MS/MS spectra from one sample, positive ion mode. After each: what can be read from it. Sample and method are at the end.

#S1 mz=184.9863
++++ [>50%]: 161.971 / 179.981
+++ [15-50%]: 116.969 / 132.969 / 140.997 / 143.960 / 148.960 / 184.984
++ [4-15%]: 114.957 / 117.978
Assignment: Likely inorganic or metal-containing ion. It comes off at 597 s.

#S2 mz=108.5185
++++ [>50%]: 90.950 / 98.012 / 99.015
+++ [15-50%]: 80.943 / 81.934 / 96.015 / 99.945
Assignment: Likely inorganic or metal-containing ion. A better scan would help confirm this. It comes off at 599 s.

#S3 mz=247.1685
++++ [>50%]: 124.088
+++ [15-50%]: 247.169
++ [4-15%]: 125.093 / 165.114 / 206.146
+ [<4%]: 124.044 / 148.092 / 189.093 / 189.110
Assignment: Tentative composition C12H19N6+. A better scan would help confirm this. It comes off at 596 s.
Assigned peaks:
m/z 124.088 C6H10N3+
m/z 165.114 C8H13N4+ (loss of C4H6N2)
m/z 247.169 C12H19N6+ (precursor)

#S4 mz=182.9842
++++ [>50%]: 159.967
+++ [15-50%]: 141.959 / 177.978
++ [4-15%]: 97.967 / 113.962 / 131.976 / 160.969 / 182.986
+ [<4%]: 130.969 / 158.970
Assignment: Likely inorganic or metal-containing ion. It comes off at 600 s.

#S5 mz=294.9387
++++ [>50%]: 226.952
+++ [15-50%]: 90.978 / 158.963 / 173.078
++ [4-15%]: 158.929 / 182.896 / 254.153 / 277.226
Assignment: Probably not a sample metabolite as such: salt cluster ion, C4O4F6Na3+. It comes off at 596 s.

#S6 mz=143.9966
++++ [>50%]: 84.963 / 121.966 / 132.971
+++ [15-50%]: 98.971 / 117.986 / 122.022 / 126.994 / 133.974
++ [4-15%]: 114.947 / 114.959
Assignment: Likely inorganic or metal-containing ion. A better scan would help confirm this. It comes off at 600 s.

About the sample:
Instrument: maXis
Sample: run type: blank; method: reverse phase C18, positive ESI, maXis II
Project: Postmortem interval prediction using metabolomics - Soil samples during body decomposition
